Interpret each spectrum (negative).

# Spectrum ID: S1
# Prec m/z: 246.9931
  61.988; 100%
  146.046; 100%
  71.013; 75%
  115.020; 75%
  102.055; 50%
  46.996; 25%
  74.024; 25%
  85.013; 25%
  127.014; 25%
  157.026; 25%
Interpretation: Ion formula probably C10H9Cl2O3-. Much of the strong signal is not assigned to this ion. Retention time: 4.5 min.

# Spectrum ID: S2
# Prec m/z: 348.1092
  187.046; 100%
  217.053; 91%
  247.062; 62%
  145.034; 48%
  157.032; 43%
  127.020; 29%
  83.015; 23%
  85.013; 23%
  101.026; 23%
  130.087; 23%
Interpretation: No confident formula. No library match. Retention time: 4.5 min.

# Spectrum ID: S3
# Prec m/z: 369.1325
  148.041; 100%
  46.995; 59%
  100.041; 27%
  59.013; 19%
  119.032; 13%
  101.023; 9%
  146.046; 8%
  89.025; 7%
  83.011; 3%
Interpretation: Fragments with one fitting formula: 100.041 C4H6NO2-, 89.025 C3H5O3-. No confident formula. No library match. Retention time: 4.6 min.

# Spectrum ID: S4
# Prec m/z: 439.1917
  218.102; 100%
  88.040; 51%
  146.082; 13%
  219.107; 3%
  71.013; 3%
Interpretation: Fragments with one fitting formula: 146.082 C6H12NO3-, 88.040 C3H6NO2-. Candidate ion formulas, none certain: C17H31N2O11- (score 0.47, explains 92%); C21H31N2O6S- (score 0.15, explains 100%). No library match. Retention time: 4.5 min.

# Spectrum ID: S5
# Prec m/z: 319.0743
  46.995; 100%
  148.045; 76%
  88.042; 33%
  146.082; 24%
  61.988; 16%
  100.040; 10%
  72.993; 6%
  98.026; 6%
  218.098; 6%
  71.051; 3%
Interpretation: Fragments with one fitting formula: 100.040 C4H6NO2-, 72.993 C2HO3-. No confident formula. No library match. Retention time: 4.6 min.

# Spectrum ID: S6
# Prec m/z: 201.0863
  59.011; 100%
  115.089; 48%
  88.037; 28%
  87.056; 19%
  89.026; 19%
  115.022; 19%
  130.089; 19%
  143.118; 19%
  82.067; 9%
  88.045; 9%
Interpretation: The ion is C8H13N2O4-. This scan alone may not settle the call. Much of the strong signal is not assigned to this ion. The spectrum may be mixed. Retention time: 4.4 min.

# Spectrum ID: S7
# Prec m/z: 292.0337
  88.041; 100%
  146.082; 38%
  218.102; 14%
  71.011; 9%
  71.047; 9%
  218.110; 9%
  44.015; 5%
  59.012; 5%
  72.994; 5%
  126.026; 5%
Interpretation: Fragments with one fitting formula: 88.041 C3H6NO2-. No confident formula. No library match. Retention time: 4.5 min.

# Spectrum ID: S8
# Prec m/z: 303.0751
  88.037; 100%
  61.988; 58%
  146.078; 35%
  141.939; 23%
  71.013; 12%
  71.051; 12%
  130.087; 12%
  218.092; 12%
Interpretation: Fragments with one fitting formula: 71.051 C4H7O-, 71.013 C3H3O2-. No confident formula. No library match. Retention time: 4.5 min.

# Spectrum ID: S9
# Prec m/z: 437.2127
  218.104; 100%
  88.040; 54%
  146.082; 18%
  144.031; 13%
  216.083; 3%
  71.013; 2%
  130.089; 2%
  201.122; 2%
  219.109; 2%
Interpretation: The ion at 218.104 would be the monomer if this is a proton-bound dimer. Fragments with one fitting formula: 146.082 C6H12NO3-, 144.031 C5H6NO4-, 88.040 C3H6NO2-. No confident formula. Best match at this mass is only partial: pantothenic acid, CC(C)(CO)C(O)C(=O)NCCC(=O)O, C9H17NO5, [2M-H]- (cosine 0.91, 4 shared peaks). Retention time: 4.5 min.

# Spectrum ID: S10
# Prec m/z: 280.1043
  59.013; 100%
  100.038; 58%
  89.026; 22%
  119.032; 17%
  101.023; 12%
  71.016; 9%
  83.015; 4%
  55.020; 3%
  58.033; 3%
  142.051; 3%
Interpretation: Ion formula probably C10H18NO8-. Another ion of the same compound would help confirm this. Retention time: 4.5 min.

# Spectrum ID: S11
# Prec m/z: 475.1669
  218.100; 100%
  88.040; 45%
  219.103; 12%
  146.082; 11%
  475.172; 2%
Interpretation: Fragments with one fitting formula: 146.082 C6H12NO3-, 88.040 C3H6NO2-. No confident formula. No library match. Retention time: 4.6 min.

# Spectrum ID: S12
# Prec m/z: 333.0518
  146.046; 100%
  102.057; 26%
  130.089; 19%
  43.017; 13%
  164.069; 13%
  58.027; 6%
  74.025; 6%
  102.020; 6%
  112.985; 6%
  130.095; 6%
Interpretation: Fragments with one fitting formula: 102.057 C4H8NO2-, 102.020 C3H4NO3-, 74.025 C2H4NO2-. No confident formula. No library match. Retention time: 4.5 min.

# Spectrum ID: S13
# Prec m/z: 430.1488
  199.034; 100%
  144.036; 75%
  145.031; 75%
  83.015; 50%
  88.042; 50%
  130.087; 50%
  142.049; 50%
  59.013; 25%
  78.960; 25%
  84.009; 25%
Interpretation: Fragments with one fitting formula: 84.009 C3H2NO2-. No confident formula. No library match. Retention time: 4.5 min.

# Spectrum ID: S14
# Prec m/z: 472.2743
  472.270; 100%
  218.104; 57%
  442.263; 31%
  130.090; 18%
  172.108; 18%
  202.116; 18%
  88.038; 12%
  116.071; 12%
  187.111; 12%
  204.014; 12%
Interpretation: Precursor loses CH2O to 442.263. Fragments with one fitting formula: 116.071 C5H10NO2-. No confident formula. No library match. Retention time: 4.5 min.

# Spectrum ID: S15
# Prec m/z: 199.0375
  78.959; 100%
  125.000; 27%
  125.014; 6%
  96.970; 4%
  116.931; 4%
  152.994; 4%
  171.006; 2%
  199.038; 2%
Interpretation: The ion is C5H12O6P-. This scan alone may not settle the call. Retention time: 4.5 min.
Assigned peaks: 78.959 O3P-; 96.970 H2O4P-; 125.000 C2H6O4P- (loss of C3H6O2); 199.038 precursor

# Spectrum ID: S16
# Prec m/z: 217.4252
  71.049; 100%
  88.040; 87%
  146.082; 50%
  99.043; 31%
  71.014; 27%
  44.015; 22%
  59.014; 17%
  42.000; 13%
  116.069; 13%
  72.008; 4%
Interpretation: No confident formula. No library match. The spectrum may be mixed. Retention time: 4.5 min.

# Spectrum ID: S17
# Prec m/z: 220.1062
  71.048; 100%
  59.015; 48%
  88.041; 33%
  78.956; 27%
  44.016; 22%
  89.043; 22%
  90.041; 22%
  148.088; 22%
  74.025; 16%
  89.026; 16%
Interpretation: Fragments with one fitting formula: 88.041 C3H6NO2-, 74.025 C2H4NO2-, 59.015 C2H3O2-. Often a marker: 74.025 (glycinate); isomers are possible. No confident formula. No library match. Retention time: 4.5 min.

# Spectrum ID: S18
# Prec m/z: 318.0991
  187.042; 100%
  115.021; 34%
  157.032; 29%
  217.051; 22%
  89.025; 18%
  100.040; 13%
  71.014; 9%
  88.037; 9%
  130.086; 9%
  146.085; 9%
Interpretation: Precursor loses C8H13NO5 to 115.021. Fragments with one fitting formula: 100.040 C4H6NO2-, 89.025 C3H5O3-, 71.014 C3H3O2-. Often a marker: 89.025 (lactate); isomers are possible. No confident formula. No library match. Retention time: 4.5 min.

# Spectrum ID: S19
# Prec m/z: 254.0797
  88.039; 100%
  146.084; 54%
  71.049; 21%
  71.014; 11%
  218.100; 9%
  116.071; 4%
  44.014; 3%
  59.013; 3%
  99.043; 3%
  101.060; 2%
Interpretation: The ion is C9H17ClNO5-. Another ion of the same compound would help confirm this. Retention time: 4.5 min.

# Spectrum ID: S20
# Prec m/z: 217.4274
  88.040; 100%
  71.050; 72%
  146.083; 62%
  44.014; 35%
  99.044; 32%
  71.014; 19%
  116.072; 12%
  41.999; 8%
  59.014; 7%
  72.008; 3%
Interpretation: No confident formula. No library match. The spectrum may be mixed. Retention time: 4.5 min.

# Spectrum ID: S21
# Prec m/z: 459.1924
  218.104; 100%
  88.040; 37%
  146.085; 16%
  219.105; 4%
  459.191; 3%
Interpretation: Ion formula probably C18H32N2NaO10-. Another ion of the same compound would help confirm this. Retention time: 4.5 min.
Assigned peaks: 88.040 C3H6NO2-; 146.085 C9H10N2-•; 218.104 C9H16NO5-; 459.191 precursor

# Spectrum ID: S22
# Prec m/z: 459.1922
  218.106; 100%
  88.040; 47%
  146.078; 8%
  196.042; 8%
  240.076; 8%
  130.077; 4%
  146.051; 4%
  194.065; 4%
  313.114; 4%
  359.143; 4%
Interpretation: Probably not a sample metabolite as such: magnesium adduct ion, MgC16H36N2O9Cl-. Retention time: 4.5 min.

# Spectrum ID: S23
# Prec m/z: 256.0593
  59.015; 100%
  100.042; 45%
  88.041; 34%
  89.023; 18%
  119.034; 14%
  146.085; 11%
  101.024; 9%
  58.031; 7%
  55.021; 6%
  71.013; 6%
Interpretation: [M+Cl]- of C8H15NO6; a weak lead is N-acetylglucosamine, CC(=O)NC1C(O)OC(CO)C(O)C1O or something close to it. Likely class: Organooxygen compounds. Retention time: 4.5 min.
Possible structures (probability): N-acetylglucosamine, CC(=O)NC1C(O)OC(CO)C(O)C1O as [M+Cl]-, p=36%; N-Acetyl-D-Mannosamine, CC(=O)NC(C=O)C(O)C(O)C(O)CO as [M+Cl]-, p=8%; N-(2-chloroethyl)-2,3,4,5,6-pentahydroxyhexanamide, O=C(NCCCl)C(O)C(O)C(O)C(O)CO as [M-H]-, p=8%; CC(=O)NC1C(O)OC(C(O)CO)C1O as [M+Cl]- (in silico), p=3%; none of these, p=45%
Assigned peaks: 59.015 C2H3O2-; 71.013 C3H3O2-; 88.041 C3H6NO2-; 89.023 C3H5O3-; 101.024 C4H5O3-; 119.034 C4H7O4-

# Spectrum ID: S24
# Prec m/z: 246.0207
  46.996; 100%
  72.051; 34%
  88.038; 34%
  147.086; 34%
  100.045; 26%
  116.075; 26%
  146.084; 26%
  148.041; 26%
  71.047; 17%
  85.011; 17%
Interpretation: No confident formula. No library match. Retention time: 4.5 min.

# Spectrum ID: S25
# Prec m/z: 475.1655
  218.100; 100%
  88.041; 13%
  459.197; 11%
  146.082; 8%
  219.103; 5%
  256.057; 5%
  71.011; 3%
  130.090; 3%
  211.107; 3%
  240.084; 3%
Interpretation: Fragments with one fitting formula: 146.082 C6H12NO3-, 88.041 C3H6NO2-. No confident formula. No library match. Retention time: 4.5 min.

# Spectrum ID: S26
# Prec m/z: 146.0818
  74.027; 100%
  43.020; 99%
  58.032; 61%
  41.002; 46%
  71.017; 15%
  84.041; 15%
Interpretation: Ion formula probably C6H12NO3-. Much of the strong signal is not assigned to this ion. The spectrum may be mixed. Retention time: 4.4 min.

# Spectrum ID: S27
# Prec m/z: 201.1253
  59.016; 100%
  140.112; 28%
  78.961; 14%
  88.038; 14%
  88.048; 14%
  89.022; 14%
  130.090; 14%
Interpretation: Ion formula probably C9H17N2O3-. This scan alone may not settle the call. Much of the strong signal is not assigned to this ion. Retention time: 4.5 min.

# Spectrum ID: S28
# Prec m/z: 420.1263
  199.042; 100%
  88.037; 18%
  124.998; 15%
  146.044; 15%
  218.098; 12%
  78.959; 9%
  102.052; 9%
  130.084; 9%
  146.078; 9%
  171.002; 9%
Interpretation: No confident formula. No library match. Retention time: 4.5 min.

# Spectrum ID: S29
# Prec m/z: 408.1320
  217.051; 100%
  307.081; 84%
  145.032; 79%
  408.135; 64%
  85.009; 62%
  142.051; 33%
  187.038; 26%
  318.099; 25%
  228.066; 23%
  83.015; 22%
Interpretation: Fragments with one fitting formula: 142.051 C6H8NO3-. No confident formula. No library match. Retention time: 4.5 min.

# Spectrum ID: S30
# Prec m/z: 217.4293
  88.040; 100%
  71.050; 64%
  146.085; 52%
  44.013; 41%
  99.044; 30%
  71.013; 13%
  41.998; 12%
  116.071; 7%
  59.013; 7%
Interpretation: No confident formula. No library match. Retention time: 4.5 min.

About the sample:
Organism: Homo sapiens
Mass spectrometer: ABI Sciex 6600 TripleTOF
Study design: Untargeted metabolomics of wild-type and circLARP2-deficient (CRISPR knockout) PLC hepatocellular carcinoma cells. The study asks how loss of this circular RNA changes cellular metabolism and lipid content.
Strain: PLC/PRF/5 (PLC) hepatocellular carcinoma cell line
Genotype: circLARP2 knockout
Material: Cultured cells
Sample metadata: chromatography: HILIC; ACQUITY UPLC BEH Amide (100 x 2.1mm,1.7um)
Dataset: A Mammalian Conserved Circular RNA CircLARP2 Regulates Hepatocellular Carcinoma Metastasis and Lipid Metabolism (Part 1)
